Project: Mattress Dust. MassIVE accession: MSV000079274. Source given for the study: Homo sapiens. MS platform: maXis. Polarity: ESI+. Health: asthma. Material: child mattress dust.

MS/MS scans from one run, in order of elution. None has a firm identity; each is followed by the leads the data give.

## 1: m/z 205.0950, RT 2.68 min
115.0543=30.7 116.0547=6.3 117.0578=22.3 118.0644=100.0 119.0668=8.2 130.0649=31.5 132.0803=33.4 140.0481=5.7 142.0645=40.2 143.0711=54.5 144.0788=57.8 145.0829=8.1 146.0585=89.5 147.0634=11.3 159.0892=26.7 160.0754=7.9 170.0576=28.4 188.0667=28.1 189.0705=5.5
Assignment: Likely Tryptophan, NC(Cc1c[nH]c2ccccc12)C(=O)O (C11H12N2O2, [M+H]+).
Ranked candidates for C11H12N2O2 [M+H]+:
Tryptophan, NC(Cc1c[nH]c2ccccc12)C(=O)O 0.72
something else 0.28
Peak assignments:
160.0754 C10H10NO+ loss of CH3NO
146.0585 C9H8NO+ loss of C2H5NO
142.0645 C10H8N+ loss of CH5NO2
140.0481 C10H6N+ loss of CH7NO2
132.0803 C9H10N+ loss of C2H3NO2
130.0649 C9H8N+ indolylmethyl (quinolinium)
118.0644 C8H8N+ loss of C3H5NO2
115.0543 C9H7+ loss of C2H6N2O2

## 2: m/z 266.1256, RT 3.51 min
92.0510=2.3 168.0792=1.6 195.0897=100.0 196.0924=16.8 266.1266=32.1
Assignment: Ion C16H16N3O+, likely [M+H]+ of C16H15N3O; structure open.
Peak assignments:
266.1266 C16H16N3O+ (precursor)
195.0897 C13H11N2+ loss of C3H5NO

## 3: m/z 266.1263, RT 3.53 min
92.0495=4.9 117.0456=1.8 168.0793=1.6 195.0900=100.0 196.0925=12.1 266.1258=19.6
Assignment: Ion C16H16N3O+, likely [M+H]+ of C16H15N3O; structure open.
Peak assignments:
266.1258 C16H16N3O+ (precursor)
195.0900 C13H11N2+ loss of C3H5NO
92.0495 C6H6N+

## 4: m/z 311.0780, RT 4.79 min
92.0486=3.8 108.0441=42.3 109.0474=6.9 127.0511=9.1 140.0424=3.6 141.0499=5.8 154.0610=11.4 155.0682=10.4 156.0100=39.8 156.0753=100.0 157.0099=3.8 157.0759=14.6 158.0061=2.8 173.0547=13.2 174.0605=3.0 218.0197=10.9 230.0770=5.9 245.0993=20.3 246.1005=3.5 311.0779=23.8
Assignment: Likely Sulfadimethoxine, COc1cc(NS(=O)(=O)c2ccc(N)cc2)nc(OC)n1 (C12H14N4O4S, [M+H]+). Class: Benzene and substituted derivatives. This scan alone may not settle the call.
Ranked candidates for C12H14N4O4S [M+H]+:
Sulfadimethoxine, COc1cc(NS(=O)(=O)c2ccc(N)cc2)nc(OC)n1 0.74
sulphamoprine, COc1cc(OC)nc(NS(=O)(=O)c2ccc(N)cc2)n1 0.08
Sulfadoxine, COc1ncnc(NS(=O)(=O)c2ccc(N)cc2)c1OC 0.05
something else 0.13
Peak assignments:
311.0779 C12H15N4O4S+ (precursor)
173.0547 C6H9N2O4+
156.0753 C6H10N3O2+
154.0610 C6H8N3O2+
141.0499 C6H9N2S+
127.0511 C5H7N2O2+
108.0441 C6H6NO+

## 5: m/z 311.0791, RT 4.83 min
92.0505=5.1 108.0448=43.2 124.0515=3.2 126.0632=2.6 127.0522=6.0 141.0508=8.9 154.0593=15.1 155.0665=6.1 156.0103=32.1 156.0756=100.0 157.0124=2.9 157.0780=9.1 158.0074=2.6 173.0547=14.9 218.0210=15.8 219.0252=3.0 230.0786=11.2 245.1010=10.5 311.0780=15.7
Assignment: Likely Sulfadimethoxine, COc1cc(NS(=O)(=O)c2ccc(N)cc2)nc(OC)n1 (C12H14N4O4S, [M+H]+). Class: Benzene and substituted derivatives.
Ranked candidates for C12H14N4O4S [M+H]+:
Sulfadimethoxine, COc1cc(NS(=O)(=O)c2ccc(N)cc2)nc(OC)n1 0.78
sulphamoprine, COc1cc(OC)nc(NS(=O)(=O)c2ccc(N)cc2)n1 0.09
Sulfadoxine, COc1ncnc(NS(=O)(=O)c2ccc(N)cc2)c1OC 0.05
something else 0.08
Peak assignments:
311.0780 C12H15N4O4S+ (precursor)
245.1010 C12H13N4O2+ loss of H2O2S
173.0547 C6H9N2O4+
156.0756 C6H10N3O2+
156.0103 C6H6NO2S+
154.0593 C6H8N3O2+
108.0448 C6H6NO+
92.0505 C6H6N+

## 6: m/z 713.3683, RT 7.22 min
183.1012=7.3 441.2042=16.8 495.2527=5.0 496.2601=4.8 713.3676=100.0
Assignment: Best ion formula, uncertain: C42H50N4NaO5+.

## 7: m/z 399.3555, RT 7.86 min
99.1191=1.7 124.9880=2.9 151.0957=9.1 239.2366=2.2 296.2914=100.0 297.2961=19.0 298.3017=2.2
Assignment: [M+H]+ of C23H46N2O3; probably pendecamaine, CCCCCCCCCCCCCCCC(=O)NCCC[N+](C)(C)CC(=O)[O-] or a near isomer.
Ranked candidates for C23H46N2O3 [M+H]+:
pendecamaine, CCCCCCCCCCCCCCCC(=O)NCCC[N+](C)(C)CC(=O)[O-] 0.80
something else 0.20
Peak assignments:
296.2914 C19H38NO+

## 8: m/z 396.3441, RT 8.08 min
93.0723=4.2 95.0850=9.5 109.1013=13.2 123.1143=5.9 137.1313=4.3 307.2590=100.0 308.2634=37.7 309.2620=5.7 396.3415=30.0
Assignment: Best ion formula, uncertain: C24H46NO3+. Much of the strong signal is not assigned to this ion.

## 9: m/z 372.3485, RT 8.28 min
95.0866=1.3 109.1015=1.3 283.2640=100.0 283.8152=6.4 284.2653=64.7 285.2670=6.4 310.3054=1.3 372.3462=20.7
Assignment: Tentatively 2-hexadecanoyloxyethyl-(2-hydroxyethyl)-dimethylazanium, CCCCCCCCCCCCCCCC(=O)OCC[N+](C)(C)CCO or a related isomer (C22H46NO3, [M]+).
Ranked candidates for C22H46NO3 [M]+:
2-hexadecanoyloxyethyl-(2-hydroxyethyl)-dimethylazanium, CCCCCCCCCCCCCCCC(=O)OCC[N+](C)(C)CCO 0.63
something else 0.37
Peak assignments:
372.3462 C22H46NO3+ (precursor)
283.2640 C18H35O2+ loss of C4H11NO

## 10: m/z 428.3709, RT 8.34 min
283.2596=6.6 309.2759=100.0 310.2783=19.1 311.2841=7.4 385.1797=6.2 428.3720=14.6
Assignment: Ion C25H50NO4+, likely [M]+ of C25H50NO4; structure open.
Ranked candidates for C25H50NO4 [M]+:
CCCCCCCCC=CCCCCCCCC(=O)OCC[N+](C)(CCO)CCO 0.38
something else 0.62
Peak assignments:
428.3720 C25H50NO4+ (precursor)
309.2759 C20H37O2+
283.2596 C18H35O2+

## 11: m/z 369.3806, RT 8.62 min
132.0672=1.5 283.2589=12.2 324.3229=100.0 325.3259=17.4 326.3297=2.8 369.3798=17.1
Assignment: [M+H]+ of C23H48N2O; probably Stearamidopropyl dimethylamine, CCCCCCCCCCCCCCCCCC(=O)NCCCN(C)C or a near isomer.
Ranked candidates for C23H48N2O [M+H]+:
Stearamidopropyl dimethylamine, CCCCCCCCCCCCCCCCCC(=O)NCCCN(C)C 0.80
something else 0.20
Peak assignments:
369.3798 C23H49N2O+ (precursor)
324.3229 C21H42NO+ loss of C2H7N

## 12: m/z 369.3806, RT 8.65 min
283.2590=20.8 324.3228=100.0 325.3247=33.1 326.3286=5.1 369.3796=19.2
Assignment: [M+H]+ of C23H48N2O; probably Stearamidopropyl dimethylamine, CCCCCCCCCCCCCCCCCC(=O)NCCCN(C)C or a near isomer.
Ranked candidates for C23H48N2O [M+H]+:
Stearamidopropyl dimethylamine, CCCCCCCCCCCCCCCCCC(=O)NCCCN(C)C 0.80
something else 0.20
Peak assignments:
369.3796 C23H49N2O+ (precursor)
324.3228 C21H42NO+ loss of C2H7N

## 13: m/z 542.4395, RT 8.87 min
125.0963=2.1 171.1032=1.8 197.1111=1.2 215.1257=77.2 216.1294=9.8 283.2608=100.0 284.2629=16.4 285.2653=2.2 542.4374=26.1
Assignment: Best ion formula, uncertain: C31H60NO6+.
Ranked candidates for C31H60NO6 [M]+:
CCCCCCCCCCCCCCCC(=O)OCC[N+](C)(C)CCOC(=O)CCCCCCCC(=O)O (in silico) 0.15
something else 0.85
Peak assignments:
542.4374 C31H60NO6+ (precursor)
283.2608 C18H35O2+
215.1257 C11H19O4+

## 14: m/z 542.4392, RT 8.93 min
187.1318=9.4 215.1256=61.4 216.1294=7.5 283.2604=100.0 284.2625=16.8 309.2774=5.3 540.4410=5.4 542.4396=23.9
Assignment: Best ion formula, uncertain: C31H60NO6+.
Ranked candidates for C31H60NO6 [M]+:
CCCCCCCCCCCCCCCC(=O)OCC[N+](C)(C)CCOC(=O)CCCCCCCC(=O)O (in silico) 0.15
something else 0.85
Peak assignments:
542.4396 C31H60NO6+ (precursor)
309.2774 C20H37O2+
283.2604 C18H35O2+
215.1256 C11H19O4+
187.1318 C10H19O3+

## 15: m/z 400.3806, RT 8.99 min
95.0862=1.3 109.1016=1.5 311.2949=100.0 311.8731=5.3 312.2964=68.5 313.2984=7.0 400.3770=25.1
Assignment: Tentatively 2-hydroxyethyl-dimethyl-(2-octadecanoyloxyethyl)azanium, CCCCCCCCCCCCCCCCCC(=O)OCC[N+](C)(C)CCO or a related isomer (C24H50NO3, [M]+).
Ranked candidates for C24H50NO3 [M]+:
2-hydroxyethyl-dimethyl-(2-octadecanoyloxyethyl)azanium, CCCCCCCCCCCCCCCCCC(=O)OCC[N+](C)(C)CCO 0.59
something else 0.41
Peak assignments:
400.3770 C24H50NO3+ (precursor)
311.2949 C20H39O2+ loss of C4H11NO

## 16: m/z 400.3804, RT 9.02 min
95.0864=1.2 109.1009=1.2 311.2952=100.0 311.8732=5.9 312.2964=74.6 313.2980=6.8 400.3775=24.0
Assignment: Tentatively 2-hydroxyethyl-dimethyl-(2-octadecanoyloxyethyl)azanium, CCCCCCCCCCCCCCCCCC(=O)OCC[N+](C)(C)CCO or a related isomer (C24H50NO3, [M]+).
Ranked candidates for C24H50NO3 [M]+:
2-hydroxyethyl-dimethyl-(2-octadecanoyloxyethyl)azanium, CCCCCCCCCCCCCCCCCC(=O)OCC[N+](C)(C)CCO 0.59
something else 0.41
Peak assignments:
400.3775 C24H50NO3+ (precursor)
311.2952 C20H39O2+ loss of C4H11NO
